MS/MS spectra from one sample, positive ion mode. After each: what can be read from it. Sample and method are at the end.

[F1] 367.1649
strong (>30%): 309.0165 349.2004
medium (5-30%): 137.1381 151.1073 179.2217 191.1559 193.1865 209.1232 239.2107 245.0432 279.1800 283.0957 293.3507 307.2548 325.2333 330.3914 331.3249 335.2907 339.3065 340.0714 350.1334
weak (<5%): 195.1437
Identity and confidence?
Ion formula probably C22H19N6+. A better scan would help confirm this. Much of the strong signal is not assigned to this ion. RT = 903 s

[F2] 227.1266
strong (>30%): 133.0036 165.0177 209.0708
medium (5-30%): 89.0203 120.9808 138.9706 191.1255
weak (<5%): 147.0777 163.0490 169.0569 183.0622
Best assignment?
Composition C12H19O4+; not identified further. A better scan would help confirm this. Much of the strong signal is not assigned to this ion. RT = 901 s

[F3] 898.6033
strong (>30%): 133.0855 [C6H13O3+] 247.2048 [C17H27O+] 291.2308 [C19H31O2+]
medium (5-30%): 117.0904 [C6H13O2+] 121.0643 [C8H9O+] 131.0699 [C6H11O3+] 147.0800 [C10H11O+] 149.0956 [C10H13O+] 165.0907 [C10H13O2+] 177.1116 [C8H17O4+] 191.1057 [C12H15O2+] 273.2188 289.2522 [C20H33O+]
weak (<5%): 93.0687 135.0804 163.1110 [C11H15O+] 175.0961 [C8H15O4+] 193.1225 205.1794 261.2198 340.0535 430.6648
Which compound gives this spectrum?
[M+NH4]+ of C45H84O16; a weak lead is CCCCCCCCCc1ccc(OCCOCCOCCOCCOCCOCCOCCOCCOCCOCCOCCOCCOCCOCCOCCO)cc1 or something close to it. RT = 873 s.
Possible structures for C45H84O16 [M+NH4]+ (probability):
  CCCCCCCCCc1ccc(OCCOCCOCCOCCOCCOCCOCCOCCOCCOCCOCCOCCOCCOCCOCCO)cc1 (25%)
  CCCCCC(C)(CC)c1ccc(OCCOCCOCCOCCOCCOCCOCCOCCOCCOCCOCCOCCOCCOCCOCCO)cc1 (4%)
  other (71%)

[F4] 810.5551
strong (>30%): 133.0855 [C6H13O3+] 247.2048 [C17H27O+] 291.2308 [C19H31O2+]
medium (5-30%): 121.0643 [C8H9O+] 131.0697 [C6H11O3+] 147.0800 [C10H11O+] 165.0906 [C10H13O2+] 175.0960 [C8H15O4+] 177.1117 [C8H17O4+] 207.9976 221.1364 273.2204 [C19H29O+] 335.2574 [C21H35O3+] 603.5320 [C39H71O4+] 625.5174
weak (<5%): 149.0956 [C10H13O+] 191.1054 [C12H15O2+] 193.1228 209.1163 [C12H17O3+] 211.1330 [C12H19O3+] 289.2538 317.2471 [C21H33O2+]
What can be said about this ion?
[M+NH4]+ of C41H76O14; a weak lead is CCCCCCCCCc1ccc(OCCOCCOCCOCCOCCOCCOCCOCCOCCOCCOCCOCCOCCO)cc1 or something close to it. RT = 877 s.
Possible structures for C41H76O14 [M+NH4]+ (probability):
  CCCCCCCCCc1ccc(OCCOCCOCCOCCOCCOCCOCCOCCOCCOCCOCCOCCOCCO)cc1 (38%)
  CCC(C)CCC(CC)c1ccc(OCCOCCOCCOCCOCCOCCOCCOCCOCCOCCOCCOCCOCCO)cc1 (6%)
  CCCCCCC(C)(C)c1ccc(OCCOCCOCCOCCOCCOCCOCCOCCOCCOCCOCCOCCOCCO)cc1 (5%)
  CCCCCC(C)(CC)c1ccc(OCCOCCOCCOCCOCCOCCOCCOCCOCCOCCOCCOCCOCCO)cc1 (4%)
  other (47%)

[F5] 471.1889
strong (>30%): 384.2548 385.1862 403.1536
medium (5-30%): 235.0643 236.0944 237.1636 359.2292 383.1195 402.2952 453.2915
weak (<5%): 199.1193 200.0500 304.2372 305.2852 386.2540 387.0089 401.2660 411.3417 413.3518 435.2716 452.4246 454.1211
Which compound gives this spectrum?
Ion formula probably C28H27N2O5+. RT = 834 s

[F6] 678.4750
strong (>30%): 133.0856 [C6H13O3+] 247.2048 [C17H27O+] 291.2308 [C19H31O2+]
medium (5-30%): 101.0591 [C5H9O2+] 115.0750 [C6H11O2+] 121.0644 [C8H9O+] 131.0699 [C6H11O3+] 147.0801 [C10H11O+] 149.0958 [C10H13O+] 165.0906 [C10H13O2+] 177.1118 [C8H17O4+] 187.0952 [C9H15O4+] 209.1165 [C12H17O3+] 241.1426 [C13H21O4+] 255.1584 [C14H23O4+] 273.2199 [C19H29O+]
weak (<5%): 111.0437 183.1020 193.1218 207.1386 289.2538 335.2584
Best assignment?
[M+NH4]+ of C35H64O11; a weak lead is CCCCCCCCCc1ccc(OCCOCCOCCOCCOCCOCCOCCOCCOCCOCCO)cc1 or something close to it. RT = 892 s.
Possible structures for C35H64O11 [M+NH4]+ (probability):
  CCCCCCCCCc1ccc(OCCOCCOCCOCCOCCOCCOCCOCCOCCOCCO)cc1 (34%)
  CC(C)CC(C)CC(C)c1ccc(OCCOCCOCCOCCOCCOCCOCCOCCOCCOCCO)cc1 (6%)
  CCC(C)CCC(CC)c1ccc(OCCOCCOCCOCCOCCOCCOCCOCCOCCOCCO)cc1 (6%)
  CCCCCCC(C)(C)c1ccc(OCCOCCOCCOCCOCCOCCOCCOCCOCCOCCO)cc1 (4%)
  CC(C)CCCCCCc1ccc(OCCOCCOCCOCCOCCOCCOCCOCCOCCOCCO)cc1 (3%)
  other (47%)

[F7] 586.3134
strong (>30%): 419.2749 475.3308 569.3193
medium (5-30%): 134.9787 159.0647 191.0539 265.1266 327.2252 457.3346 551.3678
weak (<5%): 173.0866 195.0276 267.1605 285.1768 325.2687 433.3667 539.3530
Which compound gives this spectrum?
Composition C36H44NO6+; not identified further. A better scan would help confirm this. Much of the strong signal is not assigned to this ion. RT = 819 s

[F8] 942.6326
strong (>30%): 133.0856 [C6H13O3+] 247.2047 [C17H27O+] 291.2304 [C19H31O2+]
medium (5-30%): 117.0903 [C6H13O2+] 121.0642 [C8H9O+] 131.0702 [C6H11O3+] 147.0798 [C10H11O+] 149.0960 [C10H13O+] 163.1108 [C11H15O+] 165.0906 [C10H13O2+] 175.0963 [C8H15O4+] 177.1117 [C8H17O4+] 209.1171 [C12H17O3+] 273.2203 [C19H29O+] 339.7543 394.7219 504.8803 603.5134 770.4758 771.8250
weak (<5%): 164.1703 350.0952
What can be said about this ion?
[M+NH4]+ of C47H88O17; a weak lead is CCCCCCCCCc1ccc(OCCOCCOCCOCCOCCOCCOCCOCCOCCOCCOCCOCCOCCOCCOCCOCCO)cc1 or something close to it. RT = 883 s.
Possible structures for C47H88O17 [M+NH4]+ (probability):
  CCCCCCCCCc1ccc(OCCOCCOCCOCCOCCOCCOCCOCCOCCOCCOCCOCCOCCOCCOCCOCCO)cc1 (19%)
  CCCCCC(C)(CC)c1ccc(OCCOCCOCCOCCOCCOCCOCCOCCOCCOCCOCCOCCOCCOCCOCCOCCO)cc1 (5%)
  CCCCCCC(C)(C)c1ccc(OCCOCCOCCOCCOCCOCCOCCOCCOCCOCCOCCOCCOCCOCCOCCOCCO)cc1 (4%)
  CCCC(C)(CC(C)C)c1ccc(OCCOCCOCCOCCOCCOCCOCCOCCOCCOCCOCCOCCOCCOCCOCCOCCO)cc1 (3%)
  other (69%)

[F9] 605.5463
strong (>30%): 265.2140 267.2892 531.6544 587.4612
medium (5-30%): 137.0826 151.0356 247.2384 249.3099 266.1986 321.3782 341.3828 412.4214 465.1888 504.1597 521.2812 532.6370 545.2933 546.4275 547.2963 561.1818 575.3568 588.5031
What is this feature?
Composition C39H73O4+; not identified further. A better scan would help confirm this. RT = 838 s

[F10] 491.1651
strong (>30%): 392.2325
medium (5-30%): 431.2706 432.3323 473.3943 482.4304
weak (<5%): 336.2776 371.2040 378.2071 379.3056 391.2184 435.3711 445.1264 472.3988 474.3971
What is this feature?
Ion formula probably C26H28NaO8+. This ion alone may not settle the call. RT = 826 s

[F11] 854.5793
strong (>30%): 133.0855 [C6H13O3+] 247.2047 [C17H27O+] 291.2305 [C19H31O2+]
medium (5-30%): 117.0908 [C6H13O2+] 121.0645 [C8H9O+] 131.0698 [C6H11O3+] 147.0801 [C10H11O+] 163.1104 [C11H15O+] 165.0905 [C10H13O2+] 177.1118 [C8H17O4+] 273.2212 [C19H29O+] 707.6871 767.4582
weak (<5%): 175.0953 [C8H15O4+] 289.7918 330.9826 465.0331 661.0644 760.1022
Identity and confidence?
[M+NH4]+ of C43H80O15; a weak lead is CCCCCCCCCc1ccc(OCCOCCOCCOCCOCCOCCOCCOCCOCCOCCOCCOCCOCCOCCO)cc1 or something close to it. RT = 868 s.
Possible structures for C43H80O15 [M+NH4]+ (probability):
  CCCCCCCCCc1ccc(OCCOCCOCCOCCOCCOCCOCCOCCOCCOCCOCCOCCOCCOCCO)cc1 (23%)
  CCC(C)CCC(CC)c1ccc(OCCOCCOCCOCCOCCOCCOCCOCCOCCOCCOCCOCCOCCOCCO)cc1 (4%)
  CCCCCCC(C)(C)c1ccc(OCCOCCOCCOCCOCCOCCOCCOCCOCCOCCOCCOCCOCCOCCO)cc1 (3%)
  other (70%)

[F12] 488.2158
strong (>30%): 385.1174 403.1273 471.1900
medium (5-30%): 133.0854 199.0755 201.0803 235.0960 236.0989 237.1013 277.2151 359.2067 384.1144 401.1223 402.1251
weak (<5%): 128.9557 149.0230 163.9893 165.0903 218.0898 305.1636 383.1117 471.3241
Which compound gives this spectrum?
Neutral losses: NH3 to 471.1900. Small ions: 133.0854 C6H13O3+. No formula scored well. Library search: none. RT = 829 s

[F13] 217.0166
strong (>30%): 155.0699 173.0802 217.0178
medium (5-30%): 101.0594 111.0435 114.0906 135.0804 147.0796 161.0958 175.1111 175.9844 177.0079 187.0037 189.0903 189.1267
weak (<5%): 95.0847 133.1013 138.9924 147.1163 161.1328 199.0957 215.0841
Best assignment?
No formula scored well. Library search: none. RT = 858 s

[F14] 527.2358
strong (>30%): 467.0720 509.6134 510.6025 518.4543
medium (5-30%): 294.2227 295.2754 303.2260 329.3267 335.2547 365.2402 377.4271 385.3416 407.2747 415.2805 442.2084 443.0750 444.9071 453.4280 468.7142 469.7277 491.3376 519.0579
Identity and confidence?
Ion formula probably C28H35N2O8+. This ion alone may not settle the call. Much of the strong signal is not assigned to this ion. RT = 833 s

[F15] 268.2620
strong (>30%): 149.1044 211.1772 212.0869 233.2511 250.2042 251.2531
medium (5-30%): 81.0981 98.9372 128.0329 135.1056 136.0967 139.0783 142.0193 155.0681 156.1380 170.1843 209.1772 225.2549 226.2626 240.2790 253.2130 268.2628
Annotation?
Small ions: 156.1380 C9H18NO+. No formula scored well. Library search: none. RT = 822 s

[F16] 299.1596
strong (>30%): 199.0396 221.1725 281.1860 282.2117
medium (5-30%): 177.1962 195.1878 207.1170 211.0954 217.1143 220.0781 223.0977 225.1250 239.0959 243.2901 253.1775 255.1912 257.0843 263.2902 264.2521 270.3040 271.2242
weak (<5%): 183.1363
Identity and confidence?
Composition C12H28O6P+; not identified further. A better scan would help confirm this. Much of the strong signal is not assigned to this ion. RT = 887 s

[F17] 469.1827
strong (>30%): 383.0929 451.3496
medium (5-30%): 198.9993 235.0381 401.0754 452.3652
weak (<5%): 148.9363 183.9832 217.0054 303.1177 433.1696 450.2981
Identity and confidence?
Ion formula probably C26H29O8+. A better scan would help confirm this. Much of the strong signal is not assigned to this ion. RT = 803 s

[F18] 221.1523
strong (>30%): 221.1528 [precursor]
weak (<5%): 118.9830 133.0641 [C9H9O+ (loss of C5H12O)] 135.0798 [C9H11O+ (loss of C5H10O)] 137.0595 [C8H9O2+ (loss of C6H12)] 147.0799 [C10H11O+ (loss of C4H10O)] 151.0750 [C9H11O2+ (loss of C5H10)] 161.0301 161.0956 [C11H13O+ (loss of C3H8O)] 165.0903 [C10H13O2+ (loss of C4H8)] 175.1112 [C12H15O+ (loss of C2H6O)] 193.1003 193.1213 [C12H17O2+ (loss of C2H4)] 203.1422 [C14H19O+ (loss of H2O)]
Best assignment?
Ion C14H21O2+, likely [M+H]+ of C14H20O2; structure open. RT = 838 s

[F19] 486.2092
strong (>30%): 235.0959 [C13H15O4+] 383.1112 [C21H19O7+] 401.1219 [C21H21O8+ (loss of C5H11N)] 469.1843 [C26H29O8+ (loss of NH3)]
medium (5-30%): 149.0229 [C8H5O3+] 199.0748 [C13H11O2+] 217.0853 [C13H13O3+] 303.1578 [C18H23O4+]
weak (<5%): 297.0382
Which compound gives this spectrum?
Ion C26H32NO8+, likely [M+NH4]+ of C26H28O8; structure open. RT = 800 s.
Possible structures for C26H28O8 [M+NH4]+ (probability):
  CC1(C)COC(=O)c2cccc(c2)C(=O)OCC(C)(C)COC(=O)c2cccc(c2)C(=O)OC1 (17%)
  CC1(C)COC(=O)c2ccc(cc2)C(=O)OCC(C)(C)COC(=O)c2ccc(cc2)C(=O)OC1 (16%)
  O=C1OCCCCCOC(=O)c2ccc(cc2)C(=O)OCCCCCOC(=O)c2ccc1cc2 (15%)
  CC1(C)COC(=O)c2ccccc2C(=O)OCC(C)(C)COC(=O)c2ccccc2C(=O)OC1 (4%)
  other (48%)

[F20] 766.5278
strong (>30%): 133.0854 [C6H13O3+] 247.2048 [C17H27O+] 291.2309 [C19H31O2+]
medium (5-30%): 121.0641 [C8H9O+] 131.0695 [C6H11O3+] 135.0803 [C9H11O+] 147.0801 [C10H11O+] 149.0954 [C10H13O+] 163.1110 [C11H15O+] 165.0906 [C10H13O2+] 177.1112 [C8H17O4+] 668.4678
weak (<5%): 111.0242 119.0490 [C8H7O+] 135.1160 177.1297 209.1165 261.2188 273.2221 296.7004 327.1735 530.9025
Identity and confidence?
[M+NH4]+ of C39H72O13; a weak lead is CCCCCCCCCc1ccc(OCCOCCOCCOCCOCCOCCOCCOCCOCCOCCOCCOCCO)cc1 or something close to it. RT = 884 s.
Possible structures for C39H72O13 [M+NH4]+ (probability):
  CCCCCCCCCc1ccc(OCCOCCOCCOCCOCCOCCOCCOCCOCCOCCOCCOCCO)cc1 (36%)
  CCC(C)CCC(CC)c1ccc(OCCOCCOCCOCCOCCOCCOCCOCCOCCOCCOCCOCCO)cc1 (4%)
  CCCCCCC(C)(C)c1ccc(OCCOCCOCCOCCOCCOCCOCCOCCOCCOCCOCCOCCO)cc1 (3%)
  other (57%)

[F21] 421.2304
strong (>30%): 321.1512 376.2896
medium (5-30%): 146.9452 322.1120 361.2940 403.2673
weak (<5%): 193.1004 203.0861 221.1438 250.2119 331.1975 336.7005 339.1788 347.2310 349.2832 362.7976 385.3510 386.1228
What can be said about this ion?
Composition C18H39NaO7P+; not identified further. A better scan would help confirm this. RT = 850 s

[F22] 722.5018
strong (>30%): 133.0855 [C6H13O3+] 247.2048 [C17H27O+] 291.2308 [C19H31O2+]
medium (5-30%): 121.0642 [C8H9O+] 131.0701 [C6H11O3+] 147.0798 [C10H11O+] 149.0227 [C8H5O3+] 149.0954 [C10H13O+] 163.1109 [C11H15O+] 165.0905 [C10H13O2+] 175.0955 [C8H15O4+] 177.1116 [C8H17O4+] 209.1159 [C12H17O3+] 273.2205 [C19H29O+] 705.2534
weak (<5%): 135.0801 167.1049 191.1066 [C12H15O2+] 193.0484 289.2495 371.1637 385.0896
Best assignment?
[M+NH4]+ of C37H68O12; a weak lead is CCCCCCCCCc1ccc(OCCOCCOCCOCCOCCOCCOCCOCCOCCOCCOCCO)cc1 or something close to it. RT = 882 s.
Possible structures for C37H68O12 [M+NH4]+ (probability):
  CCCCCCCCCc1ccc(OCCOCCOCCOCCOCCOCCOCCOCCOCCOCCOCCO)cc1 (39%)
  CCCCCCC(C)(C)c1ccc(OCCOCCOCCOCCOCCOCCOCCOCCOCCOCCOCCO)cc1 (5%)
  CCC(C)CCC(CC)c1ccc(OCCOCCOCCOCCOCCOCCOCCOCCOCCOCCOCCO)cc1 (5%)
  CCCCCC(C)(CC)c1ccc(OCCOCCOCCOCCOCCOCCOCCOCCOCCOCCOCCO)cc1 (4%)
  other (47%)

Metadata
Species: Homo sapiens
Mass spectrometer: LTQ Orbitrap Velos
Study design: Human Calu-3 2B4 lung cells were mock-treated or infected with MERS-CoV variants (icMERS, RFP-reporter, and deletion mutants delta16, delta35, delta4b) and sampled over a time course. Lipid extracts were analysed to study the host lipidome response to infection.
This injection: time: 0 hours; treatment: MERS-CoV delta35 mutant infection; method: lipidomics, positive mode; material: Calu-3 2B4 cells
Dataset: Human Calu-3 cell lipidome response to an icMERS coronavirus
